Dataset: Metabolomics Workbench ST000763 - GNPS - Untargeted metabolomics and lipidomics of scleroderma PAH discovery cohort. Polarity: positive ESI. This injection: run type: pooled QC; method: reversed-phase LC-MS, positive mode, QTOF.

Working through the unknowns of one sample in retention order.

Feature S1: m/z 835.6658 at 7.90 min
dominant: 835.6633 [C47H93N2NaO6P+ precursor]
minor: 652.5980; 776.5910 [C44H84NNaO6P+]
Result: [M+Na]+ of SM 42:2;O2, C47H93N2O6P. Confidence 0.95.

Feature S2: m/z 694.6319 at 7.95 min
dominant: 579.5347 [C37H71O4+]
major: 694.6316 [C43H84NO5+ precursor]
minor: 100.1131 [C6H14N+]
trace: 407.2552; 577.5770; 634.4749
Result: Tentative composition C43H84NO5+. Confidence 0.70.

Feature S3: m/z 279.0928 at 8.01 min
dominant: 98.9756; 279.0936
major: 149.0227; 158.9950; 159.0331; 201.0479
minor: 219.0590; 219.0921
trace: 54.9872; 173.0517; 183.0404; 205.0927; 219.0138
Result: Reads as metal adduct ion. Confidence 0.62.

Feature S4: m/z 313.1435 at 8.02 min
dominant: 91.0557; 149.0238 [C8H5O3+]
major: 205.0866 [C12H13O3+]; 313.1417 [C19H21O4+ precursor]
trace: 121.0261; 239.0735; 269.0314
Result: [M+H]+ of C19H20O4; probably Benzyl butyl phthalate, CCCCOC(=O)c1ccccc1C(=O)OCc1ccccc1 or a near isomer. Likely class: Benzene and substituted derivatives. This scan alone may not settle the call. Confidence 0.80.
Candidates for C19H20O4 [M+H]+, with the chance of each: Benzyl butyl phthalate, CCCCOC(=O)c1ccccc1C(=O)OCc1ccccc1: 0.80; other: 0.20

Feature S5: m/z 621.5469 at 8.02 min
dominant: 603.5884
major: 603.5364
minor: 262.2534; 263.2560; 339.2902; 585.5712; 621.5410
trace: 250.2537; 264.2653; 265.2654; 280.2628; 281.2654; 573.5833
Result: Tentative composition C39H73O5+. Much of the strong signal is not assigned to this ion.

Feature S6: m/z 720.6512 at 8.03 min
dominant: 720.6487 [C45H86NO5+ precursor]
major: 100.1125 [C6H14N+]
minor: 579.5328 [C37H71O4+]
trace: 55.0571; 83.0868; 184.0729; 262.2542 [C18H32N+]; 263.2579; 321.2109; 322.2150; 369.3470; 585.5737; 602.5831; 603.5911; 621.5960 [C44H77O+]; 660.4874
Result: Likely formula C45H85NO5 ([M+H]+, ion C45H86NO5+). Confidence 0.70.
Candidates for C45H85NO5 [M+H]+, with the chance of each: CCCCCCCCC=CCCCCCCCC(=O)OCC(COCCN(CC)CC)OC(=O)CCCCCCCC=CCCCCCCCC: 0.25; other: 0.75

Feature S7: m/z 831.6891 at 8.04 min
dominant: 831.6951 [C47H96N2O7P+ precursor]
minor: 184.0734 [C5H15NO4P+]; 669.6569 [C46H85O2+]
trace: 125.0034; 576.5073; 648.5090; 650.6436; 651.6445; 668.6389; 771.5750; 772.5662; 773.6321; 773.6870 [C45H94N2O5P+]; 796.6476; 813.6733; 813.7015; 823.6717; 829.0352
Result: Likely formula C47H95N2O7P ([M+H]+, ion C47H96N2O7P+). This scan alone may not settle the call. Confidence 0.86.

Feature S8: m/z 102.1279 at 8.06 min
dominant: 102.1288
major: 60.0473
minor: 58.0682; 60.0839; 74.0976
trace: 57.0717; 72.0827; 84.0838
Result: Tentative composition C6H16N+.

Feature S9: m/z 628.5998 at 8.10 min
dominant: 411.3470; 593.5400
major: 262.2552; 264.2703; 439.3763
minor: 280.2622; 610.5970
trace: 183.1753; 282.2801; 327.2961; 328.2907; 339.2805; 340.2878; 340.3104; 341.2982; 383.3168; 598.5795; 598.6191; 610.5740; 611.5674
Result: Tentative composition C42H78NO2+. This scan alone may not settle the call.

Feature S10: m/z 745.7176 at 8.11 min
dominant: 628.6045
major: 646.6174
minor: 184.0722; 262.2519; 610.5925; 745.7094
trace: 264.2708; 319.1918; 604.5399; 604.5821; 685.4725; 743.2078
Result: Tentative formulas, best first: C48H93N2O3+ (50% of fragment height). Top candidate: [M+H]+ of C48H92N2O3. Under C48H93N2O3+: assigned ions: 628.6045 C42H78NO2+, 262.2519 C18H32N+.

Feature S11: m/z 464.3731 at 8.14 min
dominant: 74.0970 [C4H12N+]
minor: 363.1981
trace: 88.1127; 127.1462; 341.0226; 413.8044
Result: Tentative composition C28H50NO4+. Likely class: Steroids and steroid derivatives. Confidence 0.76.

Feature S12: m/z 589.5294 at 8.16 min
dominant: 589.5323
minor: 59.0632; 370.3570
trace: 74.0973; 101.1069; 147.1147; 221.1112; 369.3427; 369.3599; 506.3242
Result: Tentative composition C37H69N2O3+. This ion alone may not settle the call.

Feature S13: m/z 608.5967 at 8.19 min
dominant: 590.5874 [C39H76NO2+]
major: 236.2372 [C16H30N+]
minor: 250.2544 [C17H32N+]; 572.5778 [C39H74NO+]; 608.5978 [C39H78NO3+ precursor]
trace: 224.2388; 254.2475 [C16H32NO+]; 264.2704; 268.2662; 560.5747
Result: Tentatively the lipid Cer 39:1;O2 (C39H77NO3, [M+H]+). Confidence 0.62.

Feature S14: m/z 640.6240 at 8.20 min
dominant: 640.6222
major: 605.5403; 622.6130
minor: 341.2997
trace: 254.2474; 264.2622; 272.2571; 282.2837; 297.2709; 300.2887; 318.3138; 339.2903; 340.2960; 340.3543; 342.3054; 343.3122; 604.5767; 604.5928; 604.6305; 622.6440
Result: Ion formula C40H82NO4+; adduct and structure open.

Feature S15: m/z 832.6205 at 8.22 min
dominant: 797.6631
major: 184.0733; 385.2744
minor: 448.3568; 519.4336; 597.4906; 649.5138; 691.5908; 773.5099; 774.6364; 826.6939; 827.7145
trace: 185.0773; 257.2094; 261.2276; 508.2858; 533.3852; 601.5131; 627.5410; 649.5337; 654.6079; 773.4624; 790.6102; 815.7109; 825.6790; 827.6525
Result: Ion formula C49H87NO7P+; adduct and structure open. This scan alone may not settle the call.

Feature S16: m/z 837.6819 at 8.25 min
dominant: 837.6802 [C47H95N2NaO6P+ precursor]
minor: 654.6158; 778.6091 [C44H86NNaO6P+]
Result: Likely the lipid SM 42:1;O2 (C47H95N2O6P, [M+Na]+). Confidence 0.86.

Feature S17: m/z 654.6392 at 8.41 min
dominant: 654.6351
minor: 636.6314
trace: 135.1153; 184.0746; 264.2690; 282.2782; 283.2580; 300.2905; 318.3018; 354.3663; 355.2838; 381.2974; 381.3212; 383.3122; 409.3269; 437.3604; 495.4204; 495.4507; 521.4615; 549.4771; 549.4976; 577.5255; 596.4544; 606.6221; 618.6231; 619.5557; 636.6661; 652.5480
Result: Tentative formulas, best first: C41H84NO4+ (40% of fragment height). Top candidate: [M+H]+ of C41H83NO4. Under C41H84NO4+: assigned ions: 636.6314 C41H82NO3+, 606.6221 C40H80NO2+, 355.2838 C21H39O4+, 318.3018 C18H40NO3+, 300.2905 C18H38NO2+, 282.2782 C18H36NO+, 264.2690 C18H34N+. Neutral losses: H2O to 636.6314.

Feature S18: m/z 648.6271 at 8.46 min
dominant: 630.6192 [C42H80NO2+]
minor: 262.2533 [C18H32N+]; 264.2694 [C18H34N+]; 648.6294 [C42H82NO3+ precursor]
trace: 252.2697; 280.2640; 282.2805 [C18H36NO+]; 600.6136; 612.6093 [C42H78NO+]
Result: Tentatively the lipid Cer 42:2;O2 (C42H81NO3, [M+H]+). Confidence 0.55.

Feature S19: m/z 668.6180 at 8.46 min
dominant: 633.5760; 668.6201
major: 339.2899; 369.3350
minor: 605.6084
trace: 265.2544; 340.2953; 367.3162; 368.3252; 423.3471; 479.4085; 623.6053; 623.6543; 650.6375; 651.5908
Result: Tentative composition C41H82NO5+. This scan alone may not settle the call.
